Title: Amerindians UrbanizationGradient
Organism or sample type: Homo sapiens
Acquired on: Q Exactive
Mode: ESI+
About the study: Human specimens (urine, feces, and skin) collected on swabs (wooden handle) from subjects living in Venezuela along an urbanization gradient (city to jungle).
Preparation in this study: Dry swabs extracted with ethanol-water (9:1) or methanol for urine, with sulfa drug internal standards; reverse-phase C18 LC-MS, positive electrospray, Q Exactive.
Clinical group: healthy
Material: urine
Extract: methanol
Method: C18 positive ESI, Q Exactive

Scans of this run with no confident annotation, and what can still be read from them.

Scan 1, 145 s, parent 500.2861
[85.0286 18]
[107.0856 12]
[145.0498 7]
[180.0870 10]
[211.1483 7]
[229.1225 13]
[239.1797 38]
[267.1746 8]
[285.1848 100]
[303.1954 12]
Assigned ions: 303.1954 C19H27O3+, 239.1797 C18H23+, 229.1225 C15H17O2+, 180.0870 C6H14NO5+, 107.0856 C8H11+, 85.0286 C4H5O2+. C25H42NO9+; most likely C25H38O9 as [M+NH4]+. No structure assigned. (p = 0.74).
Ranked candidates for C25H38O9 [M+NH4]+: 2-Glucopyranosylatractyligenin, C=C1C2CCC3C4(C)CC(OC5OC(CO)C(O)C(O)C5O)CC(C(=O)O)C4CCC3(C2)C1O: 31%; other: 69%

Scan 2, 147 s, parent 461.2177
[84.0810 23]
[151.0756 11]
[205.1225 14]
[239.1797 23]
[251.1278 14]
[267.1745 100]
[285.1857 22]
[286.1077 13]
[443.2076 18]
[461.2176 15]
Mass differences fit H2O to 443.2076, C6H8O6 to 285.1857. Low-mass fragments fit 84.0810 C5H10N+. Ranked ion formulas (unconfirmed): C26H29N4O4+ 0.50.

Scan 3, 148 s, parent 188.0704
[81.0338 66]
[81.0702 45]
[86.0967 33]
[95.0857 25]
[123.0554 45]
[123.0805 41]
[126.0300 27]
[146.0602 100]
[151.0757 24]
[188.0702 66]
Mass differences fit C2H2O to 146.0602. Ion formula C11H10NO2+; adduct and structure open.

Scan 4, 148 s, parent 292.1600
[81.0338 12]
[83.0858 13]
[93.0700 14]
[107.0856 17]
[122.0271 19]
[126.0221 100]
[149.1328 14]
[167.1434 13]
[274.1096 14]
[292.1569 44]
Low-mass fragments fit 83.0858 C6H11+, 81.0338 C5H5O+.

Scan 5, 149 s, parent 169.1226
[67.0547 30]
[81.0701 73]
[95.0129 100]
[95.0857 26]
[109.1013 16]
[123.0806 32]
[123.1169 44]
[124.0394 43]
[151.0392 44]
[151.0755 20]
Mass differences fit CH2O2 to 123.1169, C2H6O to 123.0806, C2H4O2 to 109.1013. Assigned ions: 123.1169 C9H15+, 123.0806 C8H11O+, 81.0701 C6H9+. C10H17O2+; most likely C10H16O2 as [M+H]+. No structure assigned. (p = 0.78)

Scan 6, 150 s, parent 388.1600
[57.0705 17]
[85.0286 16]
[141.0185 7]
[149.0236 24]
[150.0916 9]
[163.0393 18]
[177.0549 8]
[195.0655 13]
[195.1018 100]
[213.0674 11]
Fragment formulas: 195.1018 C11H15O3+, 149.0236 C8H5O3+. Tentative composition C17H26NO9+. (p = 0.60)

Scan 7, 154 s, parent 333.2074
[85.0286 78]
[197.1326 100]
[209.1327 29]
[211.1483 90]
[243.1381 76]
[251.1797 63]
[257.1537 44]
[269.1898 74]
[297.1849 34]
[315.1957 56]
Peaks explained: 211.1483 C16H19+, 197.1326 C15H17+, 85.0286 C4H5O2+. C20H29O4+; most likely C20H28O4 as [M+H]+. No structure assigned. (p = 0.78).
Ranked candidates for C20H28O4 [M+H]+: CC(C)(O)c1ccc2c(c1)C(O)CC1C(C)(C(=O)O)CCCC21C: 15%; CC12CCC3C(C(C(=O)O)C=C4CC(O)CCC43C)C1CCC2=O: 4%; other: 81%

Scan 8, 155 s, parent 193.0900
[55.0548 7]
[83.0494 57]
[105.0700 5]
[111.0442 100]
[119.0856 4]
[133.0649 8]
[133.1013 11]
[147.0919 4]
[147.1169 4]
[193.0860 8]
Low-mass fragments fit 55.0548 C4H7+. Ranked ion formulas (unconfirmed): C8H17O3S+ 0.30.

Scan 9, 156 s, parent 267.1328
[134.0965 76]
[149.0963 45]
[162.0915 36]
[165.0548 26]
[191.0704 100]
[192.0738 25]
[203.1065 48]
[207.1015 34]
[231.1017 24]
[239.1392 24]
Mass differences fit CO to 239.1392. Tentative composition C13H19N2O4+. A better scan would help confirm this. (p = 0.58)

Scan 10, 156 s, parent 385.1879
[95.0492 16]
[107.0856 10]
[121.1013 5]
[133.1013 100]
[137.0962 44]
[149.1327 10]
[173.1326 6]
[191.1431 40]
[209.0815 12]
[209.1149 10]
C19H29O8+; most likely C19H28O8 as [M+H]+. No structure assigned. A better scan would help confirm this. (p = 0.77)

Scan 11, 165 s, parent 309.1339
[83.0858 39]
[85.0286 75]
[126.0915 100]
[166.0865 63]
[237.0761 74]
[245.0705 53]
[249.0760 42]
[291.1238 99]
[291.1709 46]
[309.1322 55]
Mass differences fit H2O to 291.1238. Assigned ions: 291.1238 C16H19O5+, 249.0760 C13H13O5+, 237.0761 C12H13O5+, 85.0286 C4H5O2+. Tentative composition C16H21O6+. (p = 0.86).
Ranked candidates for C16H20O6 [M+H]+: Monocerin, CCCC1CC2OC(=O)c3c(cc(OC)c(OC)c3O)C2O1: 30%; 3-(2,4-dihydroxypentyl)-6,8-dimethoxyisochromen-1-one, COc1cc(OC)c2c(=O)oc(CC(O)CC(C)O)cc2c1: 6%; other: 64%

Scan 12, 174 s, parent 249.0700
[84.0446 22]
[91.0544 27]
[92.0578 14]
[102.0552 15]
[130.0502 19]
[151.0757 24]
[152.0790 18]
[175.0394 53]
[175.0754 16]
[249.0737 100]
Low-mass fragments fit 102.0552 C4H8NO2+, 91.0544 C7H7+, 84.0446 C4H6NO+.

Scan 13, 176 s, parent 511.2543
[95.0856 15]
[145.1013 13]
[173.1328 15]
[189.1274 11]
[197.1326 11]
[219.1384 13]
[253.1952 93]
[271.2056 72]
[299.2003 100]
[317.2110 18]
Main product ions: 317.2110 C20H29O3+, 299.2003 C20H27O2+, 271.2056 C19H27O+, 253.1952 C19H25+. C26H39O10+; most likely C26H38O10 as [M+H]+. No structure assigned. (p = 0.90)

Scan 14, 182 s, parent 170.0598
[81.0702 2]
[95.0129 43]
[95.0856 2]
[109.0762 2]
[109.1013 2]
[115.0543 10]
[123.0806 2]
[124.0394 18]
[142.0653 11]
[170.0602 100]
Mass differences fit CO to 142.0653. Ion formula C11H8NO+; adduct and structure open. A better scan would help confirm this.

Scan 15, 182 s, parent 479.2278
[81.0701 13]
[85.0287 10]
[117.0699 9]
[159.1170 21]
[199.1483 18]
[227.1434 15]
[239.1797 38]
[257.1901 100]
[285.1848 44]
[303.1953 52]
Mass differences fit C6H8O6 to 303.1953. Fragment formulas: 303.1953 C19H27O3+, 257.1901 C18H25O+. Tentative composition C25H35O9+. (p = 0.66)

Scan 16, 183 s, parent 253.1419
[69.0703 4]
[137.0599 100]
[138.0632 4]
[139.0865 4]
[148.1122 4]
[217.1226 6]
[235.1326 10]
Mass differences fit H2O to 235.1326. Main product ions: 235.1326 C14H19O3+, 137.0599 C8H9O2+. C14H21O4+; most likely C14H20O4 as [M+H]+. No structure assigned. (p = 0.84)

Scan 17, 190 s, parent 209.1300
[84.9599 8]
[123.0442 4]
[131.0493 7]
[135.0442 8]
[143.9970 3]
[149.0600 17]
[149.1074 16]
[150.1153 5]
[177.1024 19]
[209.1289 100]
Low-mass fragments fit 149.1074 C9H13N2+.

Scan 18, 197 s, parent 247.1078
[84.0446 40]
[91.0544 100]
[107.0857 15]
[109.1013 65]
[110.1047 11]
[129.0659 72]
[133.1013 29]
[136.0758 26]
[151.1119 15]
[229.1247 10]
C13H15N2O3+; most likely C13H14N2O3 as [M+H]+. No structure assigned. Likely class: Carboxylic acids and derivatives. (p = 0.85).
Ranked candidates: Antineoplaston A10, O=C1CCC(NC(=O)Cc2ccccc2)C(=O)N1 as [M+H]+: 41%; Phenylacetylglutamine, NC(=O)CCC(NC(=O)Cc1ccccc1)C(=O)O as [M+H-H2O]+: 39%; other: 20%

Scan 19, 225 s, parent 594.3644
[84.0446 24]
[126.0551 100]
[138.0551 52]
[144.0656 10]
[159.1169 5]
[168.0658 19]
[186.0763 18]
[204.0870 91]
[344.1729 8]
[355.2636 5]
Peaks explained: 204.0870 C8H14NO5+, 138.0551 C7H8NO2+, 126.0551 C6H8NO2+. Tentatively CC(=O)NC1C(OC2C=C3CC(O)CCC3(C)C3CCC4(C)C(C(C)CCC(=O)O)CCC4C23)OC(CO)C(O)C1O or a related isomer (C32H51NO9, [M+H]+). (p = 0.51).
Ranked candidates: CC(=O)NC1C(OC2C=C3CC(O)CCC3(C)C3CCC4(C)C(C(C)CCC(=O)O)CCC4C23)OC(CO)C(O)C1O as [M+H]+: 34%; CC(=O)NC1C(OC2CCC3(C)C(C2)C(O)C(O)C2C4CCC(C(C)CCC(=O)O)C4(C)CCC23)OC(CO)C(O)C1O as [M+H-H2O]+: 8%; other: 58%

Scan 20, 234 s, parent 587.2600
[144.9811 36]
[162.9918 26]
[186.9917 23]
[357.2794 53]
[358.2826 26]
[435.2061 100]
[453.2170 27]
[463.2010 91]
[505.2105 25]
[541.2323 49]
Unassigned.

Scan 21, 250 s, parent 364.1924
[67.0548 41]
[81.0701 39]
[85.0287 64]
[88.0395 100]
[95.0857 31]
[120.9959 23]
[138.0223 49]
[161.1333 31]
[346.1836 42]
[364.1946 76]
Mass differences fit H2O to 346.1836. Tentative composition C20H30NO3S+. A better scan would help confirm this. (p = 0.66)

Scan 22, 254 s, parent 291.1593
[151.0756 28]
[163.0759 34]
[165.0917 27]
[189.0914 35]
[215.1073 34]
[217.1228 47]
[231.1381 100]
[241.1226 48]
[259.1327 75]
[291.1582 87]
Mass differences fit CH4O to 259.1327, C2H4O2 to 231.1381. Assigned ions: 259.1327 C16H19O3+, 241.1226 C16H17O2+, 231.1381 C15H19O2+, 217.1228 C14H17O2+. C17H23O4+; most likely C17H22O4 as [M+H]+. No structure assigned. (p = 0.74).
Ranked candidates for C17H22O4 [M+H]+: COC(=O)CCC(C)=CCC1=C(C)C(=O)C(C)=C(C)C1=O: 25%; CC(=CCCC(=O)O)CCC1=C(C)C(=O)C(C)=C(C)C1=O: 5%; COC(=O)C1CCC(C2=C(C)C(=O)C(C)=C(C)C2=O)CC1: 4%; other: 66%

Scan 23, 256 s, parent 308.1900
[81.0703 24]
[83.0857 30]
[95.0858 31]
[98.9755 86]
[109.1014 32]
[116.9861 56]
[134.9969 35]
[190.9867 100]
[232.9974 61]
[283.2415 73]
Low-mass fragments fit 109.1014 C8H13+, 95.0858 C7H11+, 83.0857 C6H11+, 81.0703 C6H9+.

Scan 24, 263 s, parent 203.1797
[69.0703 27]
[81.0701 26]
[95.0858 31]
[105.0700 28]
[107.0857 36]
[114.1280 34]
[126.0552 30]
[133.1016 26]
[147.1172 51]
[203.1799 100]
Mass differences fit C4H8 to 147.1172. Low-mass fragments fit 147.1172 C11H15+, 107.0857 C8H11+, 105.0700 C8H9+, 95.0858 C7H11+, 69.0703 C5H9+.

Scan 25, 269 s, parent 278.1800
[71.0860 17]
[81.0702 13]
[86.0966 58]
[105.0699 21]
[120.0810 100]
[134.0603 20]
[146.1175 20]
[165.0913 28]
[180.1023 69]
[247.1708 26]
Low-mass fragments fit 86.0966 C5H12N+, 71.0860 C5H11+.

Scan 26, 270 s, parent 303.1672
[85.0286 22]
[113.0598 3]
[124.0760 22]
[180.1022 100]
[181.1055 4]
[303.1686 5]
Low-mass fragments fit 124.0760 C7H10NO+, 85.0286 C4H5O2+. Ranked ion formulas (unconfirmed): C12H23N4O5+ 0.08.

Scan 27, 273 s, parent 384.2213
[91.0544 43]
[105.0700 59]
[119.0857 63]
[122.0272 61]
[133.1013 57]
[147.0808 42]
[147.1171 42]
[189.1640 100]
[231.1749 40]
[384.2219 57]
C20H34NO4S+; most likely C20H33NO4S as [M+H]+. No structure assigned. (p = 0.72)

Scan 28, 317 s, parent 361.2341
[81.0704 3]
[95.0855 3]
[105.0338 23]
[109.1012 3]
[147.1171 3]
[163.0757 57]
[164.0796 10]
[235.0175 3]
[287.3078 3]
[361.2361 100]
Fragments: 163.0757 C10H11O2+, 147.1171 C11H15+, 109.1012 C8H13+, 105.0338 C7H5O+, 95.0855 C7H11+, 81.0704 C6H9+. Tentative composition C20H34NaO4+. (p = 0.73)

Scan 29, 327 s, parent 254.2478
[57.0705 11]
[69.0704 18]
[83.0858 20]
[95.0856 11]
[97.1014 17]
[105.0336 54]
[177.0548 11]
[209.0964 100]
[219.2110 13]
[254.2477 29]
Mass differences fit H2O + NH3 to 219.2110. Ion formula C16H32NO+; adduct and structure open. A better scan would help confirm this.

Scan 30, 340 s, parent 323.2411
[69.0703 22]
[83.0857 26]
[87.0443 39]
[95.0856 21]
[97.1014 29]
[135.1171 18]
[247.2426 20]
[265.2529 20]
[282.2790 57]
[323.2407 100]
Low-mass fragments fit 97.1014 C7H13+, 95.0856 C7H11+, 87.0443 C4H7O2+, 83.0857 C6H11+, 69.0703 C5H9+.

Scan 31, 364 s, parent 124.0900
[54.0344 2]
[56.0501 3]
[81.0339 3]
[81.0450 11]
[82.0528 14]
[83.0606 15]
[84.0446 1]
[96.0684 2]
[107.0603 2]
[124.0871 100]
Low-mass fragments fit 81.0339 C5H5O+.

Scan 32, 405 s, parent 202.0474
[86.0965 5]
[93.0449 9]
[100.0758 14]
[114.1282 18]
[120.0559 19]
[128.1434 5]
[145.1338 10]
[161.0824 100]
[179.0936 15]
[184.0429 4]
Tentative composition C9H9NNaO3+. Some main peaks are unassigned, so the spectrum may be mixed.

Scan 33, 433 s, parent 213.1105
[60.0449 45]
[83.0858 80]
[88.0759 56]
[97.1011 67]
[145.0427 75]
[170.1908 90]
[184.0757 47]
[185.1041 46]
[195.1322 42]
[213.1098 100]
Low-mass fragments fit 97.1011 C7H13+, 88.0759 C4H10NO+, 83.0858 C6H11+, 60.0449 C2H6NO+.

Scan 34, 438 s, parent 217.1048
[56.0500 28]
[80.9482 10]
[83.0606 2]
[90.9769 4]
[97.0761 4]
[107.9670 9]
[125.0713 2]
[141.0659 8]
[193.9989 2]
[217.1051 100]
Reads as inorganic or metal-containing ion. A better scan would help confirm this. (p = 0.78)
